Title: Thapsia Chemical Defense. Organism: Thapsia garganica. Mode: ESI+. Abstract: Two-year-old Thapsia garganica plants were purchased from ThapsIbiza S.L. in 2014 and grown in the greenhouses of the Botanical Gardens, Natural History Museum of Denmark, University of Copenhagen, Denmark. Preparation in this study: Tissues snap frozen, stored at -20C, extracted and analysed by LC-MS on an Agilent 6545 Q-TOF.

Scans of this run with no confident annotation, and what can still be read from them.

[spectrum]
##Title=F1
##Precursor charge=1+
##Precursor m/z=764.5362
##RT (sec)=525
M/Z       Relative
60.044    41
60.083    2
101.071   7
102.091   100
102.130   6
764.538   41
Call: By mass alone: 101.071 C4H9N2O+, 60.044 C2H6NO+.

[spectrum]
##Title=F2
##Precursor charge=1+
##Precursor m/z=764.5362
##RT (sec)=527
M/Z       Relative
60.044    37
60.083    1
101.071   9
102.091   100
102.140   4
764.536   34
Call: By mass alone: 101.071 C4H9N2O+, 60.044 C2H6NO+.

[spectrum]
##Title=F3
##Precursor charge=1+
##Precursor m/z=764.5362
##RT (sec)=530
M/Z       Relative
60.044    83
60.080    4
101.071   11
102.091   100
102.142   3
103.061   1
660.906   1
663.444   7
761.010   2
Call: By mass alone: 101.071 C4H9N2O+, 60.044 C2H6NO+.

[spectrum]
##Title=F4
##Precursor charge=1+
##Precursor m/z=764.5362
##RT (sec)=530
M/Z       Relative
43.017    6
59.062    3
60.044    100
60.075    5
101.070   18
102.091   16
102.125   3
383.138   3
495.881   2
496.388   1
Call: By mass alone: 101.070 C4H9N2O+, 60.044 C2H6NO+, 43.017 C2H3O+.

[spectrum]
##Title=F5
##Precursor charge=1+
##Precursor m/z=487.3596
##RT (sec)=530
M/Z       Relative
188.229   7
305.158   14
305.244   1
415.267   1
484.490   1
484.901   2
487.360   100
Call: Ion C25H52NaO7+, likely [M+Na]+ of C25H52O7; structure open. Class: Organooxygen compounds. A better scan would help confirm this. Confidence 0.84.
Chance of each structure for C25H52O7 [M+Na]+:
CCCCCCCCCCCCCOCCOCCOCCOCCOCCOCCO, p=0.14
CCCCCCCCCCCC(C)OCCOCCOCCOCCOCCOCCO (in silico), p=0.04
other, p=0.82
Assigned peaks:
487.360: C25H52NaO7+ (precursor)
415.267: C20H40NaO7+ (C5H12 lost)
305.158: C12H26NaO7+

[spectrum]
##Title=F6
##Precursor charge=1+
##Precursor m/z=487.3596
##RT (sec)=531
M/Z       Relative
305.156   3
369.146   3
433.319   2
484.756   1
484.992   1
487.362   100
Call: Tentative composition C25H52NaO7+. A better scan would help confirm this.

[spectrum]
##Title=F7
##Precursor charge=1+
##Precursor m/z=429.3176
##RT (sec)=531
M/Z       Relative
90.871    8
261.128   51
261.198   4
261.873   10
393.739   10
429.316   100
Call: Tentative composition C22H46NaO6+. A better scan would help confirm this.

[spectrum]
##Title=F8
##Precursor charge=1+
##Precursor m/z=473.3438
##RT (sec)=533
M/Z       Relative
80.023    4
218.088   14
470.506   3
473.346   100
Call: Tentative composition C24H50NaO7+. A better scan would help confirm this.

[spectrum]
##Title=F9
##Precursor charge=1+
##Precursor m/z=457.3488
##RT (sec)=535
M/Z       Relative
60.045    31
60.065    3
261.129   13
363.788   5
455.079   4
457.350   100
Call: Tentative composition C24H50NaO6+. A better scan would help confirm this.

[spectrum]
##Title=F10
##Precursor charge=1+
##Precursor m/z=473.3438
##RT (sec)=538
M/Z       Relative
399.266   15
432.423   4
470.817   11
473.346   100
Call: Tentative composition C24H50NaO7+. A better scan would help confirm this.

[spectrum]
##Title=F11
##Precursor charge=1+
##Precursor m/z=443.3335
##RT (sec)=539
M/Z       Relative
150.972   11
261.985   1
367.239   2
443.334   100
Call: Tentative composition C23H48NaO6+. A better scan would help confirm this.

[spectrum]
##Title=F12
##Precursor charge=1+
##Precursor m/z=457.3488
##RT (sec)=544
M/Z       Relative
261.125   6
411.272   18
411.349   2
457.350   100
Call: Tentative composition C24H50NaO6+. A better scan would help confirm this.

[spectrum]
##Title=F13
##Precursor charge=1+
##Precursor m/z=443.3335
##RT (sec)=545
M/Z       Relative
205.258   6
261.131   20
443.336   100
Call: Ion C23H48NaO6+, likely [M+Na]+ of C23H48O6; structure open. Class: Organooxygen compounds. A better scan would help confirm this. Confidence 0.91.
Chance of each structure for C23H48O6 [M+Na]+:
2-[2-[2-[2-(2-tridecoxyethoxy)ethoxy]ethoxy]ethoxy]ethanol, CCCCCCCCCCCCCOCCOCCOCCOCCOCCO, p=0.12
other, p=0.88
Assigned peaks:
443.336: C23H48NaO6+ (precursor)
261.131: C10H22NaO6+

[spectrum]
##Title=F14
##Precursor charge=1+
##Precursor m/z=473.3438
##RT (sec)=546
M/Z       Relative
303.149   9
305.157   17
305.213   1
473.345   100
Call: [M+Na]+ of C24H50O7; a weak lead is Hexaethylene glycol monododecyl ether, CCCCCCCCCCCCOCCOCCOCCOCCOCCOCCO or something close to it. A better scan would help confirm this. Confidence 0.51.
Chance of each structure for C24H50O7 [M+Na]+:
Hexaethylene glycol monododecyl ether, CCCCCCCCCCCCOCCOCCOCCOCCOCCOCCO, p=0.51
CC(C)CC(C)CC(CC(C)C)OCCOCCOCCOCCOCCOCCO, p=0.03
other, p=0.46
Assigned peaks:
473.345: C24H50NaO7+ (precursor)
305.157: C12H26NaO7+

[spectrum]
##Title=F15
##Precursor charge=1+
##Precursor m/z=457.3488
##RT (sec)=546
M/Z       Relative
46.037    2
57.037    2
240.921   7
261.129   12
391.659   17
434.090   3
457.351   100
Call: Tentative composition C24H50NaO6+. A better scan would help confirm this.

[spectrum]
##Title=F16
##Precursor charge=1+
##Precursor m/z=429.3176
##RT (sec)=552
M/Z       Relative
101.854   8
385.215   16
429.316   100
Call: Tentative composition C22H46NaO6+. A better scan would help confirm this.

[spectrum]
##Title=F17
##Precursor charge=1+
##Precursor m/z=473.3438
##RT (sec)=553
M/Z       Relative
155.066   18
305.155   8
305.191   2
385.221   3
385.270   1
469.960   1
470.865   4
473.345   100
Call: Tentative composition C24H50NaO7+. A better scan would help confirm this.

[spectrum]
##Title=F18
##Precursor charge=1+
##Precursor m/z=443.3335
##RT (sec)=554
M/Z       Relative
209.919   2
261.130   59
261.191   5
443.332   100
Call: Tentative composition C23H48NaO6+. A better scan would help confirm this. Confidence 0.82.
Chance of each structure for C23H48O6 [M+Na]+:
2-[2-[2-[2-(2-tridecoxyethoxy)ethoxy]ethoxy]ethoxy]ethanol, CCCCCCCCCCCCCOCCOCCOCCOCCOCCO, p=0.20
CCCCCCCCCC(CCC)OCCOCCOCCOCCOCCO, p=0.03
CC(C)CCCCCCCCCCOCCOCCOCCOCCOCCO, p=0.03
other, p=0.74
Assigned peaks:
443.332: C23H48NaO6+ (precursor)
261.130: C10H22NaO6+

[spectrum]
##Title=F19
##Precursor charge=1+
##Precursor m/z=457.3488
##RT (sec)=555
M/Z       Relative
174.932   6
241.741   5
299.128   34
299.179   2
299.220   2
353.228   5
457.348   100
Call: Tentative composition C24H50NaO6+. A better scan would help confirm this.
